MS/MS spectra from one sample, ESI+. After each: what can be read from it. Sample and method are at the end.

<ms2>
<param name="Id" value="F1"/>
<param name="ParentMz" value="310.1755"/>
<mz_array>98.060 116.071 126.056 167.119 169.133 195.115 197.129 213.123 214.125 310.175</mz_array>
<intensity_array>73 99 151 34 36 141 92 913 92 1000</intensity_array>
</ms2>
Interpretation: [M+H]+ of C15H23N3O4; probably Pro-Pro-Pro, O=C(O)C1CCCN1C(=O)C1CCCN1C(=O)C1CCCN1 or a near isomer. Likely class: Polypeptides. It comes off at 33 s.
Annotated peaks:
- 310.175 = C15H24N3O4+ (precursor)
- 213.123 = C10H17N2O3+ (loss of C5H7NO)
- 197.129 = C10H17N2O2+
- 126.056 = C6H8NO2+
- 116.071 = C5H10NO2+
- 98.060 = C5H8NO+
Candidates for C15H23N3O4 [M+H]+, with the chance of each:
- Pro-Pro-Pro, O=C(O)C1CCCN1C(=O)C1CCCN1C(=O)C1CCCN1 0.75
- something else 0.25

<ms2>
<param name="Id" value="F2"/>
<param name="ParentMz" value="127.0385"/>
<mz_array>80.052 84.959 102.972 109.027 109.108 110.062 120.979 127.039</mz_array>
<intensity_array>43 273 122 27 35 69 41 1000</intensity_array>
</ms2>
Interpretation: Reads as inorganic or metal-containing ion. It comes off at 36 s.

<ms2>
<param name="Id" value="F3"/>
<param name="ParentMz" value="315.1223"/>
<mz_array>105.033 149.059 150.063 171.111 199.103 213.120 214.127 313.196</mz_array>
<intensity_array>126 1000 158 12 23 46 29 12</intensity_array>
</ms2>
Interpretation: Likely Diethylene glycol dibenzoate, O=C(OCCOCCOC(=O)c1ccccc1)c1ccccc1 (C18H18O5, [M+H]+). It comes off at 39 s.
Annotated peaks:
- 149.059 = C9H9O2+ (*CCOC(=O)c1ccccc1)
- 105.033 = C7H5O+ benzoyl
Candidates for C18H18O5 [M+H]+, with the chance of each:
- Diethylene glycol dibenzoate, O=C(OCCOCCOC(=O)c1ccccc1)c1ccccc1 0.84
- something else 0.16

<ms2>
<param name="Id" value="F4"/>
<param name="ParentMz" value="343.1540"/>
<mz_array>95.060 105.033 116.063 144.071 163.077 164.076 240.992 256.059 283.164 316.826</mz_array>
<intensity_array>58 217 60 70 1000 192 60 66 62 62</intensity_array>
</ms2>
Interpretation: The ion is C20H23O5+. It comes off at 41 s.

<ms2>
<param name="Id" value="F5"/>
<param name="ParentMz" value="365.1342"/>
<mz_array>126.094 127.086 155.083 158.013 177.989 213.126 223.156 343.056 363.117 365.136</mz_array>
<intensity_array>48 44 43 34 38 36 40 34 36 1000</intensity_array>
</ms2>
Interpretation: Ion formula probably C20H22NaO5+. This ion alone may not settle the call. It comes off at 42 s.

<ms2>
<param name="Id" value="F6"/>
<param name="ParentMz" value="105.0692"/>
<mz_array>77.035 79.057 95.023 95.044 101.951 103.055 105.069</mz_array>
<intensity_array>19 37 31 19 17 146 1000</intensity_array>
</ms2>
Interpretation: The ion is C8H9+. This scan alone may not settle the call. It comes off at 43 s.

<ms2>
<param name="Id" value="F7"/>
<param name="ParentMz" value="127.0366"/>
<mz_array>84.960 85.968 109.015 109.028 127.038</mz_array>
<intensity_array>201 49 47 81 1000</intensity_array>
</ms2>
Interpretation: Reads as inorganic or metal-containing ion. This scan alone may not settle the call. It comes off at 47 s.

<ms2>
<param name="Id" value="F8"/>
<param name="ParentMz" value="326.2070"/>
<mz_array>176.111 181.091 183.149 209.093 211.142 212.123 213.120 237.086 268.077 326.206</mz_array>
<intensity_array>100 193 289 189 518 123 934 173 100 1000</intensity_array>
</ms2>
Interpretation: Ion C16H28N3O4+, likely [M+H]+ of C16H27N3O4; structure open. Some main peaks are unassigned, so the spectrum may be mixed. It comes off at 50 s.

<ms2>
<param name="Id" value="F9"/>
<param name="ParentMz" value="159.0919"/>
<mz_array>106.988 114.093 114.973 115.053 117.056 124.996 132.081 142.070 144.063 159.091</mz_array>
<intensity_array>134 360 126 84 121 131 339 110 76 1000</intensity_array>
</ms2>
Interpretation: Ion C10H11N2+, likely [M+H]+ of C10H10N2; structure open. It comes off at 56 s.

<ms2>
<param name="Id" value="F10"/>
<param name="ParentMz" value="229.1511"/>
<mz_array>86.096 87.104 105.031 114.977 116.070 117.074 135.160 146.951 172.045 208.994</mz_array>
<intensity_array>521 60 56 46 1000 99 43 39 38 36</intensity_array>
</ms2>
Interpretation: Small ions: 86.096 C5H12N+. Possible markers: 86.096 (leucine or isoleucine immonium). It comes off at 59 s.

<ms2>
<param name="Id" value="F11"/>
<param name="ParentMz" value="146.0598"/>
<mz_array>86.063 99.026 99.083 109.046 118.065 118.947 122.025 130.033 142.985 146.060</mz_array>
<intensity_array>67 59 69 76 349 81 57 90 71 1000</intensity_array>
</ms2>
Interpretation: The ion is C9H8NO+. It comes off at 60 s.

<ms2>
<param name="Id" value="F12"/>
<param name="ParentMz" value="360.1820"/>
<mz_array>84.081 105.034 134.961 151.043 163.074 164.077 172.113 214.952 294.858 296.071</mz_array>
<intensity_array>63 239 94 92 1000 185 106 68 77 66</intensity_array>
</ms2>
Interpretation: Ion formula probably C20H26NO5+. This scan alone may not settle the call. It comes off at 63 s.
Annotated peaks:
- 163.074 = C10H11O2+
- 105.034 = C7H5O+
- 84.081 = C5H10N+
Candidates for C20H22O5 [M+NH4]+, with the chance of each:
- Di(propylene glycol) dibenzoate, CC(COCC(C)OC(=O)c1ccccc1)OC(=O)c1ccccc1 0.10
- something else 0.90

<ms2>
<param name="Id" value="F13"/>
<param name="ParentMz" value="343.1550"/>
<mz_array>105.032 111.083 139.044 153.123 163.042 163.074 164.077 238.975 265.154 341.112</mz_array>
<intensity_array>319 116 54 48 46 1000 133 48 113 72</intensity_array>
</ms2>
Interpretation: The ion is C20H23O5+. This scan alone may not settle the call. It comes off at 66 s.

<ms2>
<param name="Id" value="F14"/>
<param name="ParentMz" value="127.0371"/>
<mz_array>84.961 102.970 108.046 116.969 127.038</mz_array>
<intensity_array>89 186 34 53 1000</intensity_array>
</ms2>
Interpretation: Reads as inorganic or metal-containing ion. This scan alone may not settle the call. It comes off at 77 s.

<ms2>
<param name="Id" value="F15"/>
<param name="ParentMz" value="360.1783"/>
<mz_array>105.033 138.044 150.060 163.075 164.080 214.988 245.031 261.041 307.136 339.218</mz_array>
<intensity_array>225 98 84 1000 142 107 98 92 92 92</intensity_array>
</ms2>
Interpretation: [M+NH4]+ of C20H22O5; best candidate, uncertain: Di(propylene glycol) dibenzoate, CC(COCC(C)OC(=O)c1ccccc1)OC(=O)c1ccccc1. This scan alone may not settle the call. It comes off at 77 s.
Annotated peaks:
- 163.075 = C10H11O2+
- 105.033 = C7H5O+
Candidates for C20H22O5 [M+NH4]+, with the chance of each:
- Di(propylene glycol) dibenzoate, CC(COCC(C)OC(=O)c1ccccc1)OC(=O)c1ccccc1 0.56
- 2-(2-benzoyloxypropoxy)propyl benzoate, CC(COC(=O)c1ccccc1)OCC(C)OC(=O)c1ccccc1 0.10
- 2-(1-benzoyloxypropan-2-yloxy)propyl benzoate, CC(COC(=O)c1ccccc1)OC(C)COC(=O)c1ccccc1 0.05
- 3-(3-benzoyloxypropoxy)propyl benzoate, O=C(OCCCOCCCOC(=O)c1ccccc1)c1ccccc1 0.04
- something else 0.25

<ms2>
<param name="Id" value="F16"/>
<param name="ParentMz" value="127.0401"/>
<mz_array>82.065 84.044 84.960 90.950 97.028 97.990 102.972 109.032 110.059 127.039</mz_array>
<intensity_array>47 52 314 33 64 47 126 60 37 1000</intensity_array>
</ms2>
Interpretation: Ion formula probably C6H7O3+. It comes off at 78 s.

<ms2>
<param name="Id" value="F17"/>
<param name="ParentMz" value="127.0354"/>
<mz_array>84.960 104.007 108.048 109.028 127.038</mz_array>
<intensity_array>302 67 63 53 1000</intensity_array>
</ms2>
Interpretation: Reads as inorganic or metal-containing ion. This scan alone may not settle the call. It comes off at 82 s.

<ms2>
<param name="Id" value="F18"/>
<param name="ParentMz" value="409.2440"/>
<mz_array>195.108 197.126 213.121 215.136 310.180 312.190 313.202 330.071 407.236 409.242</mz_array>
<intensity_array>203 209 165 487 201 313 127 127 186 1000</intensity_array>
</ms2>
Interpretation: The ion is C20H33N4O5+. This scan alone may not settle the call. It comes off at 89 s.

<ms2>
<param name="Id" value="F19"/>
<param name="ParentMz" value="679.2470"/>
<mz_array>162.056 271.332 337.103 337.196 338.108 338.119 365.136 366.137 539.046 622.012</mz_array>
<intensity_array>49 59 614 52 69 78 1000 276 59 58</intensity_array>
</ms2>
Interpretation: Ion formula probably C35H35N8O5S+. This scan alone may not settle the call. It comes off at 94 s.
Candidates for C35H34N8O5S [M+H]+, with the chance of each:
- [C-]#[N+]C(=Cc1cc2c(s1)-c1ccc(N(C)CCOC(=O)NCc3ccc(COc4nc(N)nc5nc[nH]c45)cc3)cc1C2(C)C)C(=O)OC 0.13
- COC(=O)C(C#N)=Cc1cc2c(s1)-c1ccc(N(C)CCOC(=O)NCc3ccc(COc4nc(N)nc5nc[nH]c45)cc3)cc1C2(C)C 0.08
- something else 0.79

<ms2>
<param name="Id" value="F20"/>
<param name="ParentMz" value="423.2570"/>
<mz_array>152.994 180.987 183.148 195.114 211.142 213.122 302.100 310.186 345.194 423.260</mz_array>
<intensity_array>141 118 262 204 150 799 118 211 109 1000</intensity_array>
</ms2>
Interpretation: Ion C21H35N4O5+, likely [M+H]+ of C21H34N4O5; structure open. Likely class: Polypeptides. This scan alone may not settle the call. It comes off at 104 s.
Annotated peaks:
- 423.260 = C21H35N4O5+ (precursor)
- 310.186 = C16H26N2O4+•
- 213.122 = C10H17N2O3+
- 211.142 = C11H19N2O2+
- 195.114 = C10H15N2O2+
- 183.148 = C10H19N2O+
Candidates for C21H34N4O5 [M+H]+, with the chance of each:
- CC(C)CC(N)C(=O)N1CCCC1C(=O)N1CCCC1C(=O)N1CCCC1C(=O)O (in silico) 0.11
- CCC(C)C(N)C(=O)N1CCCC1C(=O)N1CCCC1C(=O)N1CCCC1C(=O)O (in silico) 0.08
- something else 0.81

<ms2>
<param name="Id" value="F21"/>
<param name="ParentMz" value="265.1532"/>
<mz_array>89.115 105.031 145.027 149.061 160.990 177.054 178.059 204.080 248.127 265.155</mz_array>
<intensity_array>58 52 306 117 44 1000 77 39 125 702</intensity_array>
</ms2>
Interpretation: Likely Feruloylputrescine, COc1cc(C=CC(=O)NCCCCN)ccc1O (C14H20N2O3, [M+H]+). Likely class: Cinnamic acids and derivatives. This scan alone may not settle the call. It comes off at 109 s.
Annotated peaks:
- 265.155 = C14H21N2O3+ (precursor)
- 248.127 = C14H18NO3+ (loss of NH3)
- 177.054 = C10H9O3+ feruloyl acylium
- 145.027 = C9H5O2+
Candidates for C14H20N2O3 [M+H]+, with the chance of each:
- Feruloylputrescine, COc1cc(C=CC(=O)NCCCCN)ccc1O 0.74
- something else 0.26

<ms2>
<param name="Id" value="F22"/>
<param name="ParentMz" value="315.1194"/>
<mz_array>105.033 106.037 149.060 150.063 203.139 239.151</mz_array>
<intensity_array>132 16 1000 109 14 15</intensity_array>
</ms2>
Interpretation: Candidate ion formulas, none certain: C13H19N2O7+ (score 0.27, explains 94%). It comes off at 116 s.

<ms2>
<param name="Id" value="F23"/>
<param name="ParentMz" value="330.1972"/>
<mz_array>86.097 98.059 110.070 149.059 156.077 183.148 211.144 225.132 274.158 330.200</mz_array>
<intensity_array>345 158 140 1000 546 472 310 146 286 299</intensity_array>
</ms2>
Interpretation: Small ions: 86.097 C5H12N+. Possible markers: 86.097 (leucine or isoleucine immonium). It comes off at 117 s.

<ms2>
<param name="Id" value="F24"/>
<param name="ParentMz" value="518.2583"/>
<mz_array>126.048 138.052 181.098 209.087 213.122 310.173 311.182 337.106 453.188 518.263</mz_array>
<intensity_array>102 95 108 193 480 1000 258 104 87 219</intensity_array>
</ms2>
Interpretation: Ion C25H36N5O7+, likely [M+H]+ of C25H35N5O7; structure open. This scan alone may not settle the call. It comes off at 120 s.
Annotated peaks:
- 518.263 = C25H36N5O7+ (precursor)
- 311.182 = C12H27N2O7+
- 213.122 = C10H17N2O3+
- 209.087 = C5H13N4O5+
- 181.098 = C9H13N2O2+
Candidates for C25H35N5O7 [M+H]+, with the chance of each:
- O=C1CCC(C(=O)N2CCCC2C(=O)N2CCCC2C(=O)N2CCCC2C(=O)N2CCCC2C(=O)O)N1 (in silico) 0.15
- something else 0.85

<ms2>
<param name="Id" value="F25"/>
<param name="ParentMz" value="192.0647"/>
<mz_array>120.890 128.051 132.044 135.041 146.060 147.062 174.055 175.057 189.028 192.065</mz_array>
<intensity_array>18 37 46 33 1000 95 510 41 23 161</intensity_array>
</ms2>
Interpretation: [M+H]+ of C10H9NO3; best candidate, uncertain: (2-oxo-2,3-dihydro-1H-indol-3-yl)acetic acid, O=C(O)CC1C(O)=Nc2ccccc21. This scan alone may not settle the call. It comes off at 128 s.
Annotated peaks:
- 192.065 = C10H10NO3+ (precursor)
- 174.055 = C10H8NO2+ (loss of H2O)
- 146.060 = C9H8NO+ (loss of CH2O2)
- 132.044 = C8H6NO+ (loss of C2H4O2)
Candidates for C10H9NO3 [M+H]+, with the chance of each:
- (2-oxo-2,3-dihydro-1H-indol-3-yl)acetic acid, O=C(O)CC1C(O)=Nc2ccccc21 0.53
- 5-hydroxyindole-3-acetic acid, O=C(O)Cc1c[nH]c2ccc(O)cc12 0.04
- something else 0.43

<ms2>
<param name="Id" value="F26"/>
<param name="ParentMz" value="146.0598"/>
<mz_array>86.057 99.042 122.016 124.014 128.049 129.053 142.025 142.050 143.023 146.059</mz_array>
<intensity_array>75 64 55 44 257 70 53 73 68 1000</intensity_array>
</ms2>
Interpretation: The ion is C9H8NO+. May be an in-source fragment. It comes off at 129 s.

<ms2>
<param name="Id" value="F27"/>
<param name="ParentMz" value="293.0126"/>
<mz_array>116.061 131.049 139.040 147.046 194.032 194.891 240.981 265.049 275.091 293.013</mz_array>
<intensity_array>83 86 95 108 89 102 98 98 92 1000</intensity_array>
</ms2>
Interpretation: Ion formula probably C9H10N4NaO2S2+. This scan alone may not settle the call. It comes off at 132 s.

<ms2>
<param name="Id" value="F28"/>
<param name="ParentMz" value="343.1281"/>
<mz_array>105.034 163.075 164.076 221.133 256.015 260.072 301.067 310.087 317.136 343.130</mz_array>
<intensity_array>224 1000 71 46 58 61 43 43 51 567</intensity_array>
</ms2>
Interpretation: Ion formula probably C18H19N2O5+. This scan alone may not settle the call. It comes off at 134 s.
Annotated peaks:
- 343.130 = C18H19N2O5+ (precursor)
- 260.072 = C17H10NO2+ (loss of CH9NO3)
- 221.133 = C17H17+
- 163.075 = C10H11O2+
- 105.034 = C7H5O+

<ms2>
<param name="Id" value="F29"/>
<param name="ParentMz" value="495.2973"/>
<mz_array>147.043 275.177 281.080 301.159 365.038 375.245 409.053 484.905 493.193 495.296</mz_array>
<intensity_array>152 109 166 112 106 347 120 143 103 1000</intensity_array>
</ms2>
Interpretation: The ion is C28H39N4O4+. This scan alone may not settle the call. It comes off at 134 s.

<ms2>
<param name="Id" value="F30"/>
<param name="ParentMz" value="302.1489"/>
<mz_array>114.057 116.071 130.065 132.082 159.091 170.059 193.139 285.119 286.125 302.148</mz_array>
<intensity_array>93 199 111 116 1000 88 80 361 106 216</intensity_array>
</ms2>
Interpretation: Tentatively trp-pro, NC(Cc1c[nH]c2ccccc12)C(=O)N1CCCC1C(=O)O or a related isomer (C16H19N3O3, [M+H]+). Likely class: Carboxylic acids and derivatives. It comes off at 140 s.
Annotated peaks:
- 302.148 = C16H20N3O3+ (precursor)
- 170.059 = C11H8NO+
- 159.091 = C10H11N2+
- 130.065 = C9H8N+
- 116.071 = C5H10NO2+
Candidates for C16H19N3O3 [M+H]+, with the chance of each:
- trp-pro, NC(Cc1c[nH]c2ccccc12)C(=O)N1CCCC1C(=O)O 0.51
- NC(Cc1cc2ccccc2[nH]1)C(=O)N1CCCC1C(=O)O 0.06
- something else 0.43

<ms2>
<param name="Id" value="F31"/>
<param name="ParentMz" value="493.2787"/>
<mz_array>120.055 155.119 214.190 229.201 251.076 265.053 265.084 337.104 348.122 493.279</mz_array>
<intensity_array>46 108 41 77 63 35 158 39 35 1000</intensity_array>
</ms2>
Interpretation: Ion C28H37N4O4+, likely [M+H]+ of C28H36N4O4; structure open. This scan alone may not settle the call. It comes off at 143 s.
Annotated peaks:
- 493.279 = C28H37N4O4+ (precursor)
- 348.122 = C21H18NO4+
- 337.104 = C18H15N3O4+•
- 251.076 = C10H11N4O4+
- 229.201 = C11H25N4O+
- 214.190 = C11H24N3O+
- 155.119 = C8H15N2O+
- 120.055 = C6H6N3+
Candidates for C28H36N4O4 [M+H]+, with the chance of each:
- O=C1C2c3cc(ccc3OC2c2ccc(O)cc2)C2CC(O)=NCCCN1CCCCNCCCN2 0.30
- O=C1CC2NCCCNCCCCN(CCCN1)C(=O)C1c3c(cccc32)OC1c1ccc(O)cc1 0.09
- O=C1CC2NCCCNCCCCN(CCCN1)C(=O)C=Cc1ccc(O)c(c1)Oc1ccc2cc1 0.04
- something else 0.57

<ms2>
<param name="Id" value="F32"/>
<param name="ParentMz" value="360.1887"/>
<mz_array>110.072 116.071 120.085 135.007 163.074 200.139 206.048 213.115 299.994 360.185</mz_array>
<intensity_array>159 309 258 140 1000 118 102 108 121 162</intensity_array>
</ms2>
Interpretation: Small ions: 116.071 C5H10NO2+. It comes off at 144 s.

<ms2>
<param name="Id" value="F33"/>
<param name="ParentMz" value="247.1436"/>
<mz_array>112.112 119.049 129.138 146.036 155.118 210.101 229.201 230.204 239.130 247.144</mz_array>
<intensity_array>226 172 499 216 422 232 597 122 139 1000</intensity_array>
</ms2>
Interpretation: Ion formula probably C14H19N2O2+. This scan alone may not settle the call. It comes off at 147 s.

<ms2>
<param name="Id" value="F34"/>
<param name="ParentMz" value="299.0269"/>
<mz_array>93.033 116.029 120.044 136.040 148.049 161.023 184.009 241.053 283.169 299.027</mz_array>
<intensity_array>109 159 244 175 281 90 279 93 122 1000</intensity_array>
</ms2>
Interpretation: Ion C10H11N4O3S2+, likely [M+H]+ of C10H10N4O3S2; structure open. It comes off at 147 s.

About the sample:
Species: Homo sapiens
Acquired on: impact
Time: day 24
Extract: ethanol-water (9:1)
Method: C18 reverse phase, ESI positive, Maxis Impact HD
Clinical group: healthy
Material: feces
Project: Malawi Legume Study
MassIVE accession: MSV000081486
